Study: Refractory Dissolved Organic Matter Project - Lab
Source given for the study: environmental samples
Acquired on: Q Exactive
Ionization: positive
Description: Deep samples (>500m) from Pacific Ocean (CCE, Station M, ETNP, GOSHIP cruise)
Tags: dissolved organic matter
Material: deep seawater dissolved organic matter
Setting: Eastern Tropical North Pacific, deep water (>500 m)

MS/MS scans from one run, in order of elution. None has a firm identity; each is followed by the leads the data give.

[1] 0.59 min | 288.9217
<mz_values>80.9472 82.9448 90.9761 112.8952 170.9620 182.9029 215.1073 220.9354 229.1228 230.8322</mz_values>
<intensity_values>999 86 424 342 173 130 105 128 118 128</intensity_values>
Reads as inorganic or metal-containing ion. Confidence 0.65.

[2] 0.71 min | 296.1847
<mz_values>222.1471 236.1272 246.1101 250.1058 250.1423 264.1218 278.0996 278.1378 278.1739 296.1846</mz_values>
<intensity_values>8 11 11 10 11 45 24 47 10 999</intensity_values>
Composition C16H26NO4+; not identified further. Another ion of the same compound would help confirm this.

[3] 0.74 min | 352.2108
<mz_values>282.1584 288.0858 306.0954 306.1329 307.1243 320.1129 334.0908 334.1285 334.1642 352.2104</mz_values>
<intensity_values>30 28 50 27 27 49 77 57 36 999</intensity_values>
Best ion formula, uncertain: C19H30NO5+. Another ion of the same compound would help confirm this.

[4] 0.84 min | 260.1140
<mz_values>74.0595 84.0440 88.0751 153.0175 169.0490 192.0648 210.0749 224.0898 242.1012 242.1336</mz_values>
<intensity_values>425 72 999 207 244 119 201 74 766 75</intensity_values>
By mass alone: 169.0490 C8H9O4+, 88.0751 C4H10NO+, 84.0440 C4H6NO+, 74.0595 C3H8NO+.

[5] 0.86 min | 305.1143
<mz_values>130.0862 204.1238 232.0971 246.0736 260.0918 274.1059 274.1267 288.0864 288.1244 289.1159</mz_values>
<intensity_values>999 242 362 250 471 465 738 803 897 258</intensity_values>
Losses from the precursor: NH3 to 288.0864, CH3NO to 260.0918. By mass alone: 130.0862 C6H12NO2+.

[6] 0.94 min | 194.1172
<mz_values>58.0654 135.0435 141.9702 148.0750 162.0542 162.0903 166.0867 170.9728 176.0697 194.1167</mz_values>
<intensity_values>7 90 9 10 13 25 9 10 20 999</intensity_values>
C11H16NO2+; most likely C11H15NO2 as [M+H]+. No structure assigned. Confidence 0.74.
Annotated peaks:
58.0654: C3H8N+ (C8H8O2 lost)
135.0435: C8H7O2+ (C3H9N lost)
148.0750: C9H10NO+ (C2H6O lost)
162.0903: C10H12NO+ (CH4O lost)
194.1167: C11H16NO2+ precursor

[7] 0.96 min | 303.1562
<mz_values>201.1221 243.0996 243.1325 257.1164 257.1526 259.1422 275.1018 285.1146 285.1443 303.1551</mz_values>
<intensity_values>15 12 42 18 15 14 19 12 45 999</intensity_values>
Best ion formula, uncertain: C16H24NaO4+.

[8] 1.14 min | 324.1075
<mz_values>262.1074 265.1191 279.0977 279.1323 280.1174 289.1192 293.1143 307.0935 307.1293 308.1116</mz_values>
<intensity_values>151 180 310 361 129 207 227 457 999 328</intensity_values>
Losses from the precursor: CO2 to 280.1174.

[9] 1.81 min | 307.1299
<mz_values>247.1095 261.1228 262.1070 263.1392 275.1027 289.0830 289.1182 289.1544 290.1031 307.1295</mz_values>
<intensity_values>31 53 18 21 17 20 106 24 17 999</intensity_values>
Losses from the precursor: H2O to 289.1182, CO2 to 263.1392, CH3NO to 262.1070, CH2O2 to 261.1228.

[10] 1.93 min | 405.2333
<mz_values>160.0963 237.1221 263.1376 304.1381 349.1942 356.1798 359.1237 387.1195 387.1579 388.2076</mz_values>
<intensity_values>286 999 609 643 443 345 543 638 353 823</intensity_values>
Formula candidates: C17H33N4O7+ (49% of fragment height). Top candidate: [M+H]+ of C17H32N4O7. Under C17H33N4O7+: fragments: 388.2076 C17H30N3O7+, 356.1798 C16H26N3O6+, 349.1942 C15H29N2O7+, 304.1381 C13H22NO7+, 263.1376 C14H19N2O3+, 160.0963 C7H14NO3+.

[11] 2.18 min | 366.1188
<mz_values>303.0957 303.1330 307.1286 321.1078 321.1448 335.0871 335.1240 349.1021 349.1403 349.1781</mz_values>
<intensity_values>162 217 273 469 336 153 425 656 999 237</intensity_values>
Unassigned.

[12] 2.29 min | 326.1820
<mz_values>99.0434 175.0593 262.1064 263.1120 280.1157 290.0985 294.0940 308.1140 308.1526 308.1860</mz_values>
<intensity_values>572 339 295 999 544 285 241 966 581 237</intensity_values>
By mass alone: 99.0434 C5H7O2+.

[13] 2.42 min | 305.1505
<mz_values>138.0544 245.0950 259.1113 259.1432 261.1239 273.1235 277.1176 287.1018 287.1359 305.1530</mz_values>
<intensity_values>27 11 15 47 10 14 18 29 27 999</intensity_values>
Losses from the precursor: C2H4 to 277.1176, CH4O to 273.1235. By mass alone: 138.0544 C7H8NO2+.

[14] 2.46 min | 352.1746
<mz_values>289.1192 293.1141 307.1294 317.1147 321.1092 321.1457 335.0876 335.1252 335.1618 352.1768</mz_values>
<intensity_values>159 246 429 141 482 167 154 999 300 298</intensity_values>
Reads as metal adduct ion. Confidence 0.83.

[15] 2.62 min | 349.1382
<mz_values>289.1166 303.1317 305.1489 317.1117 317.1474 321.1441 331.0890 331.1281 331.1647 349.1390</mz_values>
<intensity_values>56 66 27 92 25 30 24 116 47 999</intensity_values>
Best ion formula, uncertain: C17H21N2O6+. A better scan would help confirm this. Confidence 0.80.
Annotated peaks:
289.1166: C15H17N2O4+ (C2H4O2 lost)
303.1317: C16H19N2O4+ (CH2O2 lost)
305.1489: C16H21N2O4+ (CO2 lost)
317.1117: C16H17N2O5+ (CH4O lost)
321.1441: C16H21N2O5+ (CO lost)
331.1281: C17H19N2O5+ (H2O lost)
349.1390: C17H21N2O6+ precursor

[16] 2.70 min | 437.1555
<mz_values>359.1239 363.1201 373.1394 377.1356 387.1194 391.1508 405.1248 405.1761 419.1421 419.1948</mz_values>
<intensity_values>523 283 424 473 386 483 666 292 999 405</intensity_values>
Losses from the precursor: CH2O2 + H2O to 373.1394.

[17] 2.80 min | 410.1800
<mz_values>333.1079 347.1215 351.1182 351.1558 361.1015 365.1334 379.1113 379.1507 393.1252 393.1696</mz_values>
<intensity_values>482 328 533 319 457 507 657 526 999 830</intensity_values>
No annotation.

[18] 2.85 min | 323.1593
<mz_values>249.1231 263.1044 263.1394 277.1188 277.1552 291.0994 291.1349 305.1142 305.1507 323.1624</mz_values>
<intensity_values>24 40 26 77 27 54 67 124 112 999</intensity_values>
Unknown.

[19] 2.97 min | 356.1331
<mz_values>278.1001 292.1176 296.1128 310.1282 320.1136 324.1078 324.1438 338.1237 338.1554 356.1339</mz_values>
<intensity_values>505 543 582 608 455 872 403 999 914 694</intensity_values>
C16H22NO8+; most likely C16H21NO8 as [M+H]+. No structure assigned.

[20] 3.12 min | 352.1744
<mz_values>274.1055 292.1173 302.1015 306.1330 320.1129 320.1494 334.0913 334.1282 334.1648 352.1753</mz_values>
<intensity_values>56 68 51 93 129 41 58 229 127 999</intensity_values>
Best ion formula, uncertain: C18H26NO6+.

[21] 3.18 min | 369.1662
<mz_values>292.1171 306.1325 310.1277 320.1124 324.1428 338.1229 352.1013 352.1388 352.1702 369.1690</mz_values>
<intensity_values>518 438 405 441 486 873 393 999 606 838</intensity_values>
Losses from the precursor: NH3 to 352.1388, CH5N to 338.1229.

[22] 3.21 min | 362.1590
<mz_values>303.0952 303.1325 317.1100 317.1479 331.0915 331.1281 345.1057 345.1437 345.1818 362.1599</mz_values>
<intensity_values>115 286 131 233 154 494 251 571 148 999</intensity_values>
Reads as metal adduct ion. Confidence 0.63.

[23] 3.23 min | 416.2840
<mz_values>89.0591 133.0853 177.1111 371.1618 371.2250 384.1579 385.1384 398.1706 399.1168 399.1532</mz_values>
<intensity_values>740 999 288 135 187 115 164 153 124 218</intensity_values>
Best ion formula, uncertain: C18H42NO9+. Confidence 0.58.
Annotated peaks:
89.0591: C4H9O2+
133.0853: C6H13O3+
177.1111: C8H17O4+
371.2250: C16H35O9+ (C2H7N lost)

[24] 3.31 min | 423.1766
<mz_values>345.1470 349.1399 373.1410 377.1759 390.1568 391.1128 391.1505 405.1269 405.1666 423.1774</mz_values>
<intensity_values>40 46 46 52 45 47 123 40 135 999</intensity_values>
Best ion formula, uncertain: C23H28NaO6+. A better scan would help confirm this. Confidence 0.79.
Annotated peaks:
345.1470: C23H21O3+ (H7NaO3 lost)
349.1399: C20H22NaO4+ (C3H6O2 lost)
391.1505: C22H24NaO5+ (CH4O lost)
405.1666: C23H26NaO5+ (H2O lost)
423.1774: C23H28NaO6+ precursor

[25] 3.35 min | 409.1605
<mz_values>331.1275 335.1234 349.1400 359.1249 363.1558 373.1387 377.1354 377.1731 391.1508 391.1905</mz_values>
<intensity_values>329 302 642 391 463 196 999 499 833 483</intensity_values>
Losses from the precursor: 2 H2O to 373.1387. Formula candidates: C17H30O9P+ (64% of fragment height); C22H26NaO6+ (64% of fragment height). Top candidate: [M+H]+ of C17H29O9P. Under C17H30O9P+: assigned ions: 391.1508 C17H28O8P+, 377.1354 C16H26O8P+, 373.1387 C17H26O7P+, 363.1558 C16H28O7P+, 359.1249 C16H24O7P+, 349.1400 C15H26O7P+, 335.1234 C14H24O7P+.

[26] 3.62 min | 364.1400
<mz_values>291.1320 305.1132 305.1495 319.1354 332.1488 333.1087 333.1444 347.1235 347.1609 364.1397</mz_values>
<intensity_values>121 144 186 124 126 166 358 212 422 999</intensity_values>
Unknown.

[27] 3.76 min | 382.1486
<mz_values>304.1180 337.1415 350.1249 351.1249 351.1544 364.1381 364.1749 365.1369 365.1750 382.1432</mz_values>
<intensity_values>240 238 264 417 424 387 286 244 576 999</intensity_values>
Losses from the precursor: H2O to 364.1381.

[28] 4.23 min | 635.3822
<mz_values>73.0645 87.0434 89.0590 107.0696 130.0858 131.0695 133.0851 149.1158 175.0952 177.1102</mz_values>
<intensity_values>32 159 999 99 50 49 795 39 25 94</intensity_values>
Likely HO-PEG14-OH, OCCOCCOCCOCCOCCOCCOCCOCCOCCOCCOCCOCCOCCOCCO (C28H58O15, [M+H]+). Confidence 0.82.
Annotated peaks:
87.0434: C4H7O2+
89.0590: C4H9O2+ (piece *CCOCCO)
107.0696: C4H11O3+ (piece *OCCOCCO)
131.0695: C6H11O3+
133.0851: C6H13O3+ (piece *CCOCCOCCO)
Chance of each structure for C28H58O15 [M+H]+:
0.82 HO-PEG14-OH, OCCOCCOCCOCCOCCOCCOCCOCCOCCOCCOCCOCCOCCOCCO
0.18 none of these

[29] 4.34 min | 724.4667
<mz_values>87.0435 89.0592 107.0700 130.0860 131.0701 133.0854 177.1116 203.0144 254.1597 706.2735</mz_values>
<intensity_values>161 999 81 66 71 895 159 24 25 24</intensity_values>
Best ion formula, uncertain: C32H70NO16+. Confidence 0.59.
Annotated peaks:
87.0435: C4H7O2+
89.0592: C4H9O2+
107.0700: C4H11O3+
131.0701: C6H11O3+
133.0854: C6H13O3+
177.1116: C8H17O4+
Chance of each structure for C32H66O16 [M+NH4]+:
0.11 OCCOCCOCCOCCOCCOCCOCCOCCCCOCCOCCOCCOCCOCCOCCOCCO (in silico)
0.04 CCOCCOCCOCCOCCOCCOCCOCCOCCOCCOCCOCCOCCOCCOCCOCCO
0.85 none of these

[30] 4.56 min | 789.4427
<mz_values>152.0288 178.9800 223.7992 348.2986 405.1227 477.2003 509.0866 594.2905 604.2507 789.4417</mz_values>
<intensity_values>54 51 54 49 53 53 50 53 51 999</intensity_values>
Composition C34H70NaO18+; not identified further. Another ion of the same compound would help confirm this.

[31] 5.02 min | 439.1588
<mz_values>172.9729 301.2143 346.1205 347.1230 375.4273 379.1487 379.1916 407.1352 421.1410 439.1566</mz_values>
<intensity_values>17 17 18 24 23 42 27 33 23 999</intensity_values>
Best ion formula, uncertain: C21H27O10+. Another ion of the same compound would help confirm this.

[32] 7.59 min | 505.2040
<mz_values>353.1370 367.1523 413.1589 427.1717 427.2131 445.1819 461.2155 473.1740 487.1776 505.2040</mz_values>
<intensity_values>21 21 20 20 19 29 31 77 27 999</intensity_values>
Best ion formula, uncertain: C24H34NaO10+. Confidence 0.62.
Annotated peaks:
353.1370: C21H21O5+ (C3H13NaO5 lost)
367.1523: C22H23O5+ (C2H11NaO5 lost)
413.1589: C23H25O7+ (CH9NaO3 lost)
445.1819: C22H30NaO8+ (C2H4O2 lost)
505.2040: C24H34NaO10+ precursor

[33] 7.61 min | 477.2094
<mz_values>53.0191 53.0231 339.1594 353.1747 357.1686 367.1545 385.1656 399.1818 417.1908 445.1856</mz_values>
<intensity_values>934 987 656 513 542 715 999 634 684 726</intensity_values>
Composition C25H33O9+; not identified further. A better scan would help confirm this.

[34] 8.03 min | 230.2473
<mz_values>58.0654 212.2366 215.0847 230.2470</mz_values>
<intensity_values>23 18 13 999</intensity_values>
C14H32NO+; most likely C14H31NO as [M+H]+. No structure assigned. Confidence 0.83.
Annotated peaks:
58.0654: C3H8N+ (C11H24O lost)
212.2366: C14H30N+ (H2O lost)
230.2470: C14H32NO+ precursor
Chance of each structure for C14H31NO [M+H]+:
0.10 12-(dimethylamino)dodecan-6-ol, CCCCCC(O)CCCCCCN(C)C
0.07 CCCCCCCCC(CN(C)C)C(C)O (in silico)
0.04 1-(dimethylamino)dodecan-3-ol, CCCCCCCCCC(O)CCN(C)C
0.79 none of these
